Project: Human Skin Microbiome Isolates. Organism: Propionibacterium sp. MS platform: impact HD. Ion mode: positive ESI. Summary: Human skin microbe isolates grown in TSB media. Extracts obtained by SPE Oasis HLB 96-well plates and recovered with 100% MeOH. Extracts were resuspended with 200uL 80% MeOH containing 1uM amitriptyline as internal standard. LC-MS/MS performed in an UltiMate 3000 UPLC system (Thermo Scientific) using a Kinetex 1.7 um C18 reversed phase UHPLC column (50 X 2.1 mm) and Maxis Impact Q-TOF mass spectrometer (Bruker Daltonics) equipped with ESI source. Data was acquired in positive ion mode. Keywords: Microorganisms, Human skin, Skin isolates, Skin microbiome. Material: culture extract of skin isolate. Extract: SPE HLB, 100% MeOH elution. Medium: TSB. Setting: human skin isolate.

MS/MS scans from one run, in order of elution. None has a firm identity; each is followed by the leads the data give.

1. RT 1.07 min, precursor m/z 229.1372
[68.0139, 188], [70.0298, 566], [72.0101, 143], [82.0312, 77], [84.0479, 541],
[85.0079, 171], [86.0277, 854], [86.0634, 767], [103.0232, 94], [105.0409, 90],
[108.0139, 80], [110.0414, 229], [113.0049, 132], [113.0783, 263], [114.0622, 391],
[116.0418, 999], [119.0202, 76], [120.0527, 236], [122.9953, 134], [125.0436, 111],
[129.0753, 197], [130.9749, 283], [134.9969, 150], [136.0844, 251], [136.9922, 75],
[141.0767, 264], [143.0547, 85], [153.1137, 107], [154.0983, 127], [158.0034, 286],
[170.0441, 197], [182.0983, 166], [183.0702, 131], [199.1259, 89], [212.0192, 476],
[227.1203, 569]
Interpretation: Low-mass fragments fit 153.1137 C7H13N4+.

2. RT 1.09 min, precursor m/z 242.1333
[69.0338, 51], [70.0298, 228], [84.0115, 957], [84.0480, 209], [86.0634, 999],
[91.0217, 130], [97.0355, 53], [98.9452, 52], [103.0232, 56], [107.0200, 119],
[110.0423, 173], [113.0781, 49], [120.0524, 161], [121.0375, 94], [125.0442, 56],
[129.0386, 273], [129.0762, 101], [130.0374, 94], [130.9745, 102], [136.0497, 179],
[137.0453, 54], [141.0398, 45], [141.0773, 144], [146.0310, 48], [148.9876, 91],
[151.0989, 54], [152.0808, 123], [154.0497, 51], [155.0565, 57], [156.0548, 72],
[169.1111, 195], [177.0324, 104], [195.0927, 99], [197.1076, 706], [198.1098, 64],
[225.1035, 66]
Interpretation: Low-mass fragments fit 69.0338 C4H5O+.

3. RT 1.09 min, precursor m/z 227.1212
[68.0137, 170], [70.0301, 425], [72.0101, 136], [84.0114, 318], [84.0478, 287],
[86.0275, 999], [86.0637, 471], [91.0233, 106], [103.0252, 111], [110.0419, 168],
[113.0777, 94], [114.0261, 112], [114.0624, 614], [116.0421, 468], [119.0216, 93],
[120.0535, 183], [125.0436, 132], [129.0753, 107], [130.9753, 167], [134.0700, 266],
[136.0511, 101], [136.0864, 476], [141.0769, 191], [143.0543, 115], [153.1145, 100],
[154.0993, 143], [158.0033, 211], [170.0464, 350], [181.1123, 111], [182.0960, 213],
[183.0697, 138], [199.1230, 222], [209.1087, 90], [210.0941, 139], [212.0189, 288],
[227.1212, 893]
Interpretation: The ion at 114.0624 would be the monomer if this is a proton-bound dimer. Mass differences fit NH3 to 210.0941.

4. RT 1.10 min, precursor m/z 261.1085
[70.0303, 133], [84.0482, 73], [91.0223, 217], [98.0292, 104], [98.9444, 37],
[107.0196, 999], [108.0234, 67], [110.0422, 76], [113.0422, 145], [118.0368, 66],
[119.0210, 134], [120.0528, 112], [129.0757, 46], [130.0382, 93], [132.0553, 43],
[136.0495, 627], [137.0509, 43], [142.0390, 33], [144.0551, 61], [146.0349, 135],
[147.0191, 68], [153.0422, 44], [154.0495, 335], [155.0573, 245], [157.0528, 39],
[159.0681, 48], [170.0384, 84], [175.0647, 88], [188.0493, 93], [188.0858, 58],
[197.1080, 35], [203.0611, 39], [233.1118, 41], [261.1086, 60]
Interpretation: Low-mass fragments fit 154.0495 C7H8NO3+, 144.0551 C8H6N3+.

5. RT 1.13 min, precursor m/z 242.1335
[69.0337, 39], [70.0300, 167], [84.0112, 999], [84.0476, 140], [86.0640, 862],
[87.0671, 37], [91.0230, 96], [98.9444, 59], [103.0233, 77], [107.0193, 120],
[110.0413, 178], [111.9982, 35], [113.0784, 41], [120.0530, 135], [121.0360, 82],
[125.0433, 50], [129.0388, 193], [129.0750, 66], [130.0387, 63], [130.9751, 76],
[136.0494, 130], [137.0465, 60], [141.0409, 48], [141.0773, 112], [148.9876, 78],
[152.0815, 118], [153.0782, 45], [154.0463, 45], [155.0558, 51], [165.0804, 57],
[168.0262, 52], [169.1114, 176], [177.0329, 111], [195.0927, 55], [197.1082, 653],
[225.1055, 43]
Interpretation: Low-mass fragments fit 152.0815 C7H10N3O+.

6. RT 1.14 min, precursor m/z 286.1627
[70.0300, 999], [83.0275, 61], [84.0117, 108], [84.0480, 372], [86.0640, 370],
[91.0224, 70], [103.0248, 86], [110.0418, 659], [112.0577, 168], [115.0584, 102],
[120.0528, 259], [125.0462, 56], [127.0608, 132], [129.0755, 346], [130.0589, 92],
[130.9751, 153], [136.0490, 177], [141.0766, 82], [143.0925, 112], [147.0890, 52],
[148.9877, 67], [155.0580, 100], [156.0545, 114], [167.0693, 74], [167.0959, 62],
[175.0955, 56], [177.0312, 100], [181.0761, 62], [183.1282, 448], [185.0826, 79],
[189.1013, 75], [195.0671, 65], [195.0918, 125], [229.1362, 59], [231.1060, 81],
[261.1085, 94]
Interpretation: Low-mass fragments fit 143.0925 C5H11N4O+, 141.0766 C5H9N4O+.

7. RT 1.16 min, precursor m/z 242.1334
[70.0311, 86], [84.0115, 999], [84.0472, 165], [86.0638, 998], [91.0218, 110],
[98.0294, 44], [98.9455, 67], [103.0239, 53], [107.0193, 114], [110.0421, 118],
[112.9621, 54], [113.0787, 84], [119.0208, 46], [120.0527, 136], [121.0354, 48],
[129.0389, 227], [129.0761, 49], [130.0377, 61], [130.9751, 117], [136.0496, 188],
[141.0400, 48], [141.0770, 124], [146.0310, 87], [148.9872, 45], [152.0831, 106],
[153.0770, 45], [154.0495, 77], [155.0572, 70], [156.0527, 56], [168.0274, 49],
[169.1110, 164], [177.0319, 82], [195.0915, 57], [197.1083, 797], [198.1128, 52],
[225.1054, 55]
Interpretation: Unknown.

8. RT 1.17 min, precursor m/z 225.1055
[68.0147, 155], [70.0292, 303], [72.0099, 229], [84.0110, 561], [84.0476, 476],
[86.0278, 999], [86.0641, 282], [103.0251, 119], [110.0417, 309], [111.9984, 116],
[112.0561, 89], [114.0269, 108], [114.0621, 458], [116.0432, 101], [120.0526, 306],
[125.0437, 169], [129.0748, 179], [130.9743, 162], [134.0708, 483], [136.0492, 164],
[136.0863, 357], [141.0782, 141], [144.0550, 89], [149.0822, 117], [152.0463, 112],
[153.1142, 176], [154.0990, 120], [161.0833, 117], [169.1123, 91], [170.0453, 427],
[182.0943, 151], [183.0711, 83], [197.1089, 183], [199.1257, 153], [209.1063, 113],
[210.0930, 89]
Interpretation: Low-mass fragments fit 149.0822 C7H9N4+, 70.0292 C3H4NO+.

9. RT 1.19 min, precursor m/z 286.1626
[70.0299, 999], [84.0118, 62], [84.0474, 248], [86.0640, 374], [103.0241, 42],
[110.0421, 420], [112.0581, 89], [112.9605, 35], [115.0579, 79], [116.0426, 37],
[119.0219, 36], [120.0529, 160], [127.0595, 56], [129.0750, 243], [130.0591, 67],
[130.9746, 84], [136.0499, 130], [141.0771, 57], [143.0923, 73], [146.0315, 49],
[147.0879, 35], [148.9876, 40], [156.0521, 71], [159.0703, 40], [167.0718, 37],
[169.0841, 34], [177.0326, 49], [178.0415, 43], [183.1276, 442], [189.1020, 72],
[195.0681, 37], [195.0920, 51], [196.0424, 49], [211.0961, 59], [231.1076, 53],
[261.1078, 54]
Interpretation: Low-mass fragments fit 143.0923 C5H11N4O+, 141.0771 C5H9N4O+.

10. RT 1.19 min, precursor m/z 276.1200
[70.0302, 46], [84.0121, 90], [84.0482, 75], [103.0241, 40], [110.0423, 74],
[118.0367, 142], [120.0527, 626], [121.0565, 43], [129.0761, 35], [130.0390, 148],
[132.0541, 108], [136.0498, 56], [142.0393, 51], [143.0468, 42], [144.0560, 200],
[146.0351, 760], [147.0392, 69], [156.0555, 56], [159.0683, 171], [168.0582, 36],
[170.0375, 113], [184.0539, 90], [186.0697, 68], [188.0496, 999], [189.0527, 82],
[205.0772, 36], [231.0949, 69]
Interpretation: Low-mass fragments fit 156.0555 C9H6N3+.

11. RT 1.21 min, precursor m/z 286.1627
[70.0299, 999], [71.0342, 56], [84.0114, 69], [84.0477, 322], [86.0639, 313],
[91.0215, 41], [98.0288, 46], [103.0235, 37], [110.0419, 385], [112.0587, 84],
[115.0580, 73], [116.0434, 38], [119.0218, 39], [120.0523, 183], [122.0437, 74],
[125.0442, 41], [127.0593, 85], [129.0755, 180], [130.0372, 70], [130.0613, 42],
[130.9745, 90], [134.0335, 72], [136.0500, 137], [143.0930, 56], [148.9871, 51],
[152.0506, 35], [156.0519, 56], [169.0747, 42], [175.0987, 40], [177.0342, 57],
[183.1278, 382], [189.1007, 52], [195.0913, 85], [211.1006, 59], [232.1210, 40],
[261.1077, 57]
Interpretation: Low-mass fragments fit 143.0930 C5H11N4O+, 136.0500 C6H6N3O+.

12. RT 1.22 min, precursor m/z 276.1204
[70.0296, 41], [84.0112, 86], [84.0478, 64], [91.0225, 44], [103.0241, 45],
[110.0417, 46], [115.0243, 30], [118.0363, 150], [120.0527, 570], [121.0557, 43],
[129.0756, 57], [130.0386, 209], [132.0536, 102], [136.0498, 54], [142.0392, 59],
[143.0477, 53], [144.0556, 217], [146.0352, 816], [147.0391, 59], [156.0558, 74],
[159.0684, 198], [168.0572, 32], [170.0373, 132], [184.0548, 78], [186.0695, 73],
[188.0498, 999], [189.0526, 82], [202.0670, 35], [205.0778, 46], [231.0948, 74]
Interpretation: Low-mass fragments fit 156.0558 C9H6N3+, 144.0556 C8H6N3+.

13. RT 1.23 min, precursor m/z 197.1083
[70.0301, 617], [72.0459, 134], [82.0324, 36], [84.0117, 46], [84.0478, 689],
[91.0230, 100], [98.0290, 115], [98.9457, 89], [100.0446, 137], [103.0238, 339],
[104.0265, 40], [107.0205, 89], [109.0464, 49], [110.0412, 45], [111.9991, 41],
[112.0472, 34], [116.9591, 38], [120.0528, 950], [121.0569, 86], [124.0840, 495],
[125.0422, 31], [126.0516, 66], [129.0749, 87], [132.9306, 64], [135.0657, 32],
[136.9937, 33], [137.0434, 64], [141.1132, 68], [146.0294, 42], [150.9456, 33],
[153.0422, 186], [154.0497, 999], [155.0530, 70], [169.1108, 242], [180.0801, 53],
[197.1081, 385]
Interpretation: No annotation.

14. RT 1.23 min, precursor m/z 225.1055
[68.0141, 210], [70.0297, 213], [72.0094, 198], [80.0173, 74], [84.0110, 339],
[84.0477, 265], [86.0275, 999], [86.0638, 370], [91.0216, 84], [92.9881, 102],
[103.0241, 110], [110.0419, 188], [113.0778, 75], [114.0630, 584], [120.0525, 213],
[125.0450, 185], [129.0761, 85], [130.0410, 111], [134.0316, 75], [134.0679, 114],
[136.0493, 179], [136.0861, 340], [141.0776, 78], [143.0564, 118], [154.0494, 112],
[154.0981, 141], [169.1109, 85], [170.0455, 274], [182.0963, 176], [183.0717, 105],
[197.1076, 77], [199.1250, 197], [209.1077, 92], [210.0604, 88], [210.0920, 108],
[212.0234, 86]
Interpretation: Not annotated.

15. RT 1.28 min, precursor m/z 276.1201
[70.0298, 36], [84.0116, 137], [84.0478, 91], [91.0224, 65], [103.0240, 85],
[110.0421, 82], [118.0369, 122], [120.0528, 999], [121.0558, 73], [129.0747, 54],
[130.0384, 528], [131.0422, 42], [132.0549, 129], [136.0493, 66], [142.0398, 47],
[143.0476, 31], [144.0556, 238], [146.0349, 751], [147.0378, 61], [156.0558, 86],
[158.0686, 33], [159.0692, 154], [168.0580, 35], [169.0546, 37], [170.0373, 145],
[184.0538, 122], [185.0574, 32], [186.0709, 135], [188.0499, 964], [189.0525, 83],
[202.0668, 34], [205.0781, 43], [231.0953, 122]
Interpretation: Low-mass fragments fit 144.0556 C8H6N3+.
